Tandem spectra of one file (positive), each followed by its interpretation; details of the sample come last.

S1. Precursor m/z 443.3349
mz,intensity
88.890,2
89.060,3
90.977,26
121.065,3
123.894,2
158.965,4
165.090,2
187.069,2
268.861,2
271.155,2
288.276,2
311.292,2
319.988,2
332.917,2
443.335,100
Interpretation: Ion formula C23H48NaO6+; adduct and structure open. This ion alone may not settle the call. tR 4.8 min.

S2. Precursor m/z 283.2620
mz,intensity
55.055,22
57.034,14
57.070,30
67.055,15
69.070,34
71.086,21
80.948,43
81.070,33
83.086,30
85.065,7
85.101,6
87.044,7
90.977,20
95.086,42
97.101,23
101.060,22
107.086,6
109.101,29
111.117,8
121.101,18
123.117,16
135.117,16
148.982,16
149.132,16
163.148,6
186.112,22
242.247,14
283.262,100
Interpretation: Likely formula C18H34O2 ([M+H]+, ion C18H35O2+). tR 4.8 min.
Peaks:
55.055 C4H7+
57.034 C3H5O+
57.070 C4H9+
67.055 C5H7+
69.070 C5H9+
71.086 C5H11+
81.070 C6H9+
83.086 C6H11+
85.065 C5H9O+
85.101 C6H13+
87.044 C4H7O2+
95.086 C7H11+
97.101 C7H13+
101.060 C5H9O2+
107.086 C8H11+
109.101 C8H13+
111.117 C8H15+
121.101 C9H13+
123.117 C9H15+
135.117 C10H15+
149.132 C11H17+
283.262 precursor

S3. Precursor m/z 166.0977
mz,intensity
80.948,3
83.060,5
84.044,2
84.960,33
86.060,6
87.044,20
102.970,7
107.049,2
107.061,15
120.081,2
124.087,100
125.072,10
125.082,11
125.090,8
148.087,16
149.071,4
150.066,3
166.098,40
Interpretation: Likely formula C8H11N3O ([M+H]+, ion C8H12N3O+). tR 4.8 min.
Chance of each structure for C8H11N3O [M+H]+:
N-(2,4-diaminophenyl)acetamide, CC(=O)Nc1ccc(N)cc1N 0.08
CC(=O)Nc1cnc(C)nc1C (in silico) 0.05
N-(2,5-dimethylpyrimidin-4-yl)acetamide, CC(=O)Nc1nc(C)ncc1C (in silico) 0.03
none of these 0.84
Peaks:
83.060 C4H7N2+ loss of C4H5NO
86.060 C4H8NO+ loss of C4H4N2
107.061 C6H7N2+ loss of C2H5NO
124.087 C6H10N3+ loss of C2H2O
125.072 C6H9N2O+ loss of C2H3N
148.087 C8H10N3+ loss of H2O
149.071 C8H9N2O+ loss of NH3
166.098 precursor

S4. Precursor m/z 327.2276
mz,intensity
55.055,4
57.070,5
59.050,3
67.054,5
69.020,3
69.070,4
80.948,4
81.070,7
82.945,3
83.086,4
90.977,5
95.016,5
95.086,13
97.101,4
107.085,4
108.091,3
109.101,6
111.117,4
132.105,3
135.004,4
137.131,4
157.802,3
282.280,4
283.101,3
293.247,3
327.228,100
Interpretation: Tentative composition C17H31N2O4+. tR 4.8 min.
Chance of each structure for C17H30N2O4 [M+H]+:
CCC1CCC(CCC2CCC(C)C([N+](=O)[O-])C2)CC1[N+](=O)[O-] 0.07
CCC1CCC(CCC2CCC(C)C([N+](=O)[O-])C2)C([N+](=O)[O-])C1 0.05
none of these 0.88
Peaks:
55.055 C4H7+
57.070 C4H9+
59.050 C3H7O+
67.054 C5H7+
69.070 C5H9+
81.070 C6H9+
83.086 C6H11+
95.086 C7H11+
97.101 C7H13+
107.085 C8H11+
109.101 C8H13+
111.117 C8H15+
327.228 precursor

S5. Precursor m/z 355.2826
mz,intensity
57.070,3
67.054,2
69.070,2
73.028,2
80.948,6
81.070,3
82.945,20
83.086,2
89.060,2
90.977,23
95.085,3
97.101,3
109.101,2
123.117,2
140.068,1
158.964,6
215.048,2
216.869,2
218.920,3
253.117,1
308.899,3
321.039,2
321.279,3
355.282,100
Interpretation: Ion formula C21H39O4+; adduct and structure open. This scan alone may not settle the call. tR 4.8 min.

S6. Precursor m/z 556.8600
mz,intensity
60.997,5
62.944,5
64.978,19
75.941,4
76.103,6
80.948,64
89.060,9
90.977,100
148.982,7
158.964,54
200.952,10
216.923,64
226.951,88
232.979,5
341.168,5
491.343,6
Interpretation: Likely inorganic or metal-containing ion. tR 4.8 min.

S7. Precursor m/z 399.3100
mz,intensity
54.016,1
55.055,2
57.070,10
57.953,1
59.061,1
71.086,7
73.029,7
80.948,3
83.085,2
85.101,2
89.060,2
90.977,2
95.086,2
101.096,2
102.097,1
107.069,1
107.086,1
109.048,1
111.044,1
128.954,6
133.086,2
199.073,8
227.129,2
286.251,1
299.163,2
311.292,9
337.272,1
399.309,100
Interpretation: Likely formula C21H44O5 ([M+Na]+, ion C21H44NaO5+). Class: Organooxygen compounds. This ion alone may not settle the call. tR 4.8 min.
Peaks:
55.055 C4H7+
57.070 C4H9+
71.086 C5H11+
73.029 C3H5O2+
83.085 C6H11+
85.101 C6H13+
95.086 C7H11+
101.096 C6H13O+
107.069 C4H11O3+
107.086 C8H11+
111.044 C6H7O2+
399.309 precursor

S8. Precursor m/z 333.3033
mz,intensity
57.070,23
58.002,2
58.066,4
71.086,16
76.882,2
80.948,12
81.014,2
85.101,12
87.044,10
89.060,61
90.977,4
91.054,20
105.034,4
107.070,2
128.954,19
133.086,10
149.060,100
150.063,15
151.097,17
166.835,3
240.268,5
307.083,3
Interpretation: Low-mass fragments fit 91.054 C7H7+, 89.060 C4H9O2+, 87.044 C4H7O2+, 85.101 C6H13+, 71.086 C5H11+, 57.070 C4H9+. tR 4.8 min.

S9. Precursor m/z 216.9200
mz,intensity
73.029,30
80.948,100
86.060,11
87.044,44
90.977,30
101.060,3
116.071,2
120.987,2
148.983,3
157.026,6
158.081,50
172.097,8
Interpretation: Unknown. tR 4.9 min.

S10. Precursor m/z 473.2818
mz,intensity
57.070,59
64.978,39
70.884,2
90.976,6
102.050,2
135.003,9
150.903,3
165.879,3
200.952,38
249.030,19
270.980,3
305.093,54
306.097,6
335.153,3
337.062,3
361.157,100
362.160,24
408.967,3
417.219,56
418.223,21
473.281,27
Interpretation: Likely formula C28H41O4P ([M+H]+, ion C28H42O4P+). tR 4.9 min.
Chance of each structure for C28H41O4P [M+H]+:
CC(C)(C)c1cc2c(c(C(C)(C)C)c1)OP(=O)(O)Oc1c-2cc(C(C)(C)C)cc1C(C)(C)C 0.48
none of these 0.52
Peaks:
57.070 C4H9+
249.030 C12H10O4P+
305.093 C16H18O4P+
361.157 C20H26O4P+
417.219 C24H34O4P+ loss of C4H8
473.281 precursor

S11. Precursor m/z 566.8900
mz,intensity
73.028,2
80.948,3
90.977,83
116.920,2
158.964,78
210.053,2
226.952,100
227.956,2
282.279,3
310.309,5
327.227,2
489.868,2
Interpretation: Likely inorganic or metal-containing ion. tR 4.9 min.

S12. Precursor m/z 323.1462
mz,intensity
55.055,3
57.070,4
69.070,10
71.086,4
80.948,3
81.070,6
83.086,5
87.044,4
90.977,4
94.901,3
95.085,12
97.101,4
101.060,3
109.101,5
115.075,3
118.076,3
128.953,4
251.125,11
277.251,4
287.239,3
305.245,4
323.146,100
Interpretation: Tentative composition C15H24NaO6+. tR 4.9 min.
Peaks:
55.055 C4H7+
57.070 C4H9+
69.070 C5H9+
71.086 C5H11+
81.070 C6H9+
83.086 C6H11+
87.044 C4H7O2+
95.085 C7H11+
97.101 C7H13+
101.060 C5H9O2+
109.101 C8H13+
115.075 C6H11O2+
251.125 C12H20NaO4+ loss of C3H4O2
323.146 precursor

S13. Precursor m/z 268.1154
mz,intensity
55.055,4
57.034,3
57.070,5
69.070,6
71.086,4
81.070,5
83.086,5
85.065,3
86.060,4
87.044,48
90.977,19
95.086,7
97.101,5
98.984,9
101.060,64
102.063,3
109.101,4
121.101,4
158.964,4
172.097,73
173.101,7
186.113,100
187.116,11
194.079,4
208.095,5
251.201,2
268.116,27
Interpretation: Low-mass fragments fit 97.101 C7H13+, 95.086 C7H11+, 87.044 C4H7O2+, 81.070 C6H9+, 69.070 C5H9+, 57.070 C4H9+. tR 4.9 min.

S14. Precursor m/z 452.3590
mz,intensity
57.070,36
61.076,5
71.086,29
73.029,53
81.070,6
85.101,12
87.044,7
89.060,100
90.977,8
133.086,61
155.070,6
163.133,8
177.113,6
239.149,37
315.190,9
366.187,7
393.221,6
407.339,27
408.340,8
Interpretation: Likely formula C23H46O7 ([M+NH4]+, ion C23H50NO7+). Class: Carboxylic acids and derivatives. tR 4.9 min.
Chance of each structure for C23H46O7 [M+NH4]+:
CCCCCCCCCCCCOCCOCCOCCOCCOCCOC=O (in silico) 0.09
C=CCCCCCCCCCOCCOCCOCCOCCOCCOCCO 0.07
none of these 0.84
Peaks:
57.070 C4H9+
71.086 C5H11+
73.029 C3H5O2+
81.070 C6H9+
85.101 C6H13+
87.044 C4H7O2+
89.060 C4H9O2+
133.086 C6H13O3+
155.070 C8H11O3+
163.133 C8H19O3+
177.113 C8H17O4+
239.149 C10H23O6+
407.339 C22H47O6+ loss of CH3NO

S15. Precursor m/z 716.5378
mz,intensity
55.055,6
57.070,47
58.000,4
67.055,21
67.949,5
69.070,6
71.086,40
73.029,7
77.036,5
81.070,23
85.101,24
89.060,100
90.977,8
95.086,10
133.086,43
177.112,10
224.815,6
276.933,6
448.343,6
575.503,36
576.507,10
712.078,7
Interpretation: Low-mass fragments fit 95.086 C7H11+, 89.060 C4H9O2+, 85.101 C6H13+, 81.070 C6H9+, 73.029 C3H5O2+, 71.086 C5H11+, 69.070 C5H9+, 67.055 C5H7+, 57.070 C4H9+, 55.055 C4H7+. tR 5.0 min.

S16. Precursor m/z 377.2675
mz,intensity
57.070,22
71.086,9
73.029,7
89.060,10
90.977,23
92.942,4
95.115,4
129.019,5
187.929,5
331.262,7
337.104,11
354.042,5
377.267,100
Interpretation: Tentative composition C21H38NaO4+. This ion alone may not settle the call. tR 5.0 min.
Peaks:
57.070 C4H9+
71.086 C5H11+
73.029 C3H5O2+
129.019 C5H5O4+
331.262 C20H36NaO2+ loss of CH2O2
377.267 precursor

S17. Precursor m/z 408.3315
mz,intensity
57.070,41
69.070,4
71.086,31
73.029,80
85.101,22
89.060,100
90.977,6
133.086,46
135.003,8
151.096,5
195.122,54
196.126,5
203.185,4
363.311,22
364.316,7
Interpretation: [M+NH4]+ of C21H42O6; a weak lead is 2-[2-[2-(2-dodecoxyethoxy)ethoxy]ethoxy]ethyl formate, CCCCCCCCCCCCOCCOCCOCCOCCOC=O or something close to it. Class: Carboxylic acids and derivatives. tR 5.0 min.
Chance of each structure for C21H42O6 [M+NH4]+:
2-[2-[2-(2-dodecoxyethoxy)ethoxy]ethoxy]ethyl formate, CCCCCCCCCCCCOCCOCCOCCOCCOC=O 0.70
none of these 0.30
Peaks:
57.070 C4H9+
69.070 C5H9+
71.086 C5H11+
73.029 C3H5O2+
85.101 C6H13+
151.096 C6H15O4+
195.122 C8H19O5+
363.311 C20H43O5+ loss of CH3NO

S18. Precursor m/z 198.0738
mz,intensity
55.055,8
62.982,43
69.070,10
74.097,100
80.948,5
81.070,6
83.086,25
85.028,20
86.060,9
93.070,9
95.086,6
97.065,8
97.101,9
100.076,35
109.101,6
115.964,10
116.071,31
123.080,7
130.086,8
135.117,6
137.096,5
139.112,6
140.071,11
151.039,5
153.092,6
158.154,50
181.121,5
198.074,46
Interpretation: Low-mass fragments fit 116.071 C5H10NO2+, 97.065 C6H9O+, 86.060 C4H8NO+, 85.028 C4H5O2+, 74.097 C4H12N+, 69.070 C5H9+, 55.055 C4H7+. tR 5.0 min.

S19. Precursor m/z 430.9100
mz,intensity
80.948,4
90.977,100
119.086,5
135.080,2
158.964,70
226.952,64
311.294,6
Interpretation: Likely inorganic or metal-containing ion. tR 5.0 min.

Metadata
Mass spectrometer: Q Exactive
Method: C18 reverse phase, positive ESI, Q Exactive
Run type: blank
